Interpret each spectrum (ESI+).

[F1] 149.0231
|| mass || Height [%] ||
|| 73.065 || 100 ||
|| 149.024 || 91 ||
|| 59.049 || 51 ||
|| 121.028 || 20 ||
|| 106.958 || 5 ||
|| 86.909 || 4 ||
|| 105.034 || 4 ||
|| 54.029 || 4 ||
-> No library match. No confident formula. RT 12.4 min.

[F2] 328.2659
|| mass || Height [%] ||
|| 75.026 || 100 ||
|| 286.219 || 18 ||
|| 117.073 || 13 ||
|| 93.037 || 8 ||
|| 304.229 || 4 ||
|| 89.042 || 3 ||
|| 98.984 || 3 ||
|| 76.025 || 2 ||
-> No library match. No confident formula. RT 12.5 min.

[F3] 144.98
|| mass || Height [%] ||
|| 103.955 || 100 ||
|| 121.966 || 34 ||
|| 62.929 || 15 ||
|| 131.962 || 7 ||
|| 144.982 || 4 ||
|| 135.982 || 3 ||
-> Likely inorganic or metal-containing ion. Confidence 0.80. RT 12.5 min.

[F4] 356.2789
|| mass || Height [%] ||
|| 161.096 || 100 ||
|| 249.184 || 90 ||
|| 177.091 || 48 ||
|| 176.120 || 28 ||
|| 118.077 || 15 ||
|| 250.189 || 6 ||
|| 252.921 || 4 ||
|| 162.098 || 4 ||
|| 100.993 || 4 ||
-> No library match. No confident formula. RT 12.5 min.

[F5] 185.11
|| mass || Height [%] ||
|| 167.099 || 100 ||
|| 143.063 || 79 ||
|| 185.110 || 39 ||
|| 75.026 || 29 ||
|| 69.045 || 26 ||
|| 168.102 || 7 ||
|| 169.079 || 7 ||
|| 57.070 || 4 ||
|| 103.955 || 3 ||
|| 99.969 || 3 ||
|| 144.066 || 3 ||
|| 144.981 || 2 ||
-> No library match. No confident formula. Small ions: 69.045 C3H5N2+. RT 12.5 min.

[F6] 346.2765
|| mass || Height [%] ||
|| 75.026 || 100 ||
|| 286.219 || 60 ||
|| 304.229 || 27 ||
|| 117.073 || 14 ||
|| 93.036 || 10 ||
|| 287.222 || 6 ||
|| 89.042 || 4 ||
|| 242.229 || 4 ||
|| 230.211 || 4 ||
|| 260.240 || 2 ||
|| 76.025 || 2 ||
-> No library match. No confident formula. RT 12.5 min.

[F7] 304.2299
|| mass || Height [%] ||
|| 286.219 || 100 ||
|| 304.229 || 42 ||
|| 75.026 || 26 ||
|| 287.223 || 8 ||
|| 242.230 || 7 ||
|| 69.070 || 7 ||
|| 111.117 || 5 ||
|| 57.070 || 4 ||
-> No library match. No confident formula. Small ions: 69.070 C5H9+. RT 12.5 min.

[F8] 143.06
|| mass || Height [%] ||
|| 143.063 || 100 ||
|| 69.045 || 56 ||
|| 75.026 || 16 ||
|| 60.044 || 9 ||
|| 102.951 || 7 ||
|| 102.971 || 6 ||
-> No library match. No confident formula. Small ions: 69.045 C3H5N2+. RT 12.6 min.

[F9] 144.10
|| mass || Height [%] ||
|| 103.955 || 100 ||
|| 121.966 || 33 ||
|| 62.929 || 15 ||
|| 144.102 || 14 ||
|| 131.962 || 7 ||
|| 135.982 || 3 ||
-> Likely inorganic or metal-containing ion. Confidence 0.80. RT 12.6 min.

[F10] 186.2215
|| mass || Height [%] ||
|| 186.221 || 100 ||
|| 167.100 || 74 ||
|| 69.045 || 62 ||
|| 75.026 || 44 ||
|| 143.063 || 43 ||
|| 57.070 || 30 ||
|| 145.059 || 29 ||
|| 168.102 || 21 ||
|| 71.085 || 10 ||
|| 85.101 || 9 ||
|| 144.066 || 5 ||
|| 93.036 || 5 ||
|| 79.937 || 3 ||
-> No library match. No confident formula. Small ions: 85.101 C6H13+, 71.085 C5H11+, 57.070 C4H9+. RT 12.6 min.

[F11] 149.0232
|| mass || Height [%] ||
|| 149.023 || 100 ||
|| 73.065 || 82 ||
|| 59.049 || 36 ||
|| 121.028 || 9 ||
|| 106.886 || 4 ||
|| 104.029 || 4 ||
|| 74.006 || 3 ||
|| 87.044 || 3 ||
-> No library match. No confident formula. RT 12.6 min.

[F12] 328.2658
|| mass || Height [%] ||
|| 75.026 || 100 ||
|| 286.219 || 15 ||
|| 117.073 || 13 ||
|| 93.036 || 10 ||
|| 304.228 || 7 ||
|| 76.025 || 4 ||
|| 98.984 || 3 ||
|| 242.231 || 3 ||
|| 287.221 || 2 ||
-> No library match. No confident formula. RT 12.6 min.

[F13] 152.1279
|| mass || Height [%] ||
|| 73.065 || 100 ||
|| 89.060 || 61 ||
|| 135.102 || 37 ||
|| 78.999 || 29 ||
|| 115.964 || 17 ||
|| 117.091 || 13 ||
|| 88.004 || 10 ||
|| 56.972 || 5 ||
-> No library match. No confident formula. RT 12.7 min.

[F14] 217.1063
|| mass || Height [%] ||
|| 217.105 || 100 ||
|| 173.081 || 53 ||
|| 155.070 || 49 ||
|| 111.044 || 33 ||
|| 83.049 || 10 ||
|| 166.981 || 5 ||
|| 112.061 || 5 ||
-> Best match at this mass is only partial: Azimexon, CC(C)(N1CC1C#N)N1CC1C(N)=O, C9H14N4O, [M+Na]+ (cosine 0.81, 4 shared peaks). No confident formula. RT 12.7 min.

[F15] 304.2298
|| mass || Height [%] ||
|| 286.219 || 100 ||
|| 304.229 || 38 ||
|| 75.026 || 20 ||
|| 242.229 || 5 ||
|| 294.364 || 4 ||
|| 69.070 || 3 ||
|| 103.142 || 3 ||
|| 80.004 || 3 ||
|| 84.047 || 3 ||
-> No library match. No confident formula. RT 12.7 min.

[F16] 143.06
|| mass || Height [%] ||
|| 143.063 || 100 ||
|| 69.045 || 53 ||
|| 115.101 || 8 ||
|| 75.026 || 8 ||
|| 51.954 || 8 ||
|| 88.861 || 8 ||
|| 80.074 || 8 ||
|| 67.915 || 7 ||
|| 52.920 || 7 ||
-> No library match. No confident formula. RT 12.7 min.

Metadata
The study covers: Bacteria, Fungi
Instrument: Q Exactive Plus
Extract: ethanol swab extract
Material: surface swab extract (ethanol) of wetted wood coupon
Method: reverse phase LC-MS/MS, Q Exactive Plus
Title: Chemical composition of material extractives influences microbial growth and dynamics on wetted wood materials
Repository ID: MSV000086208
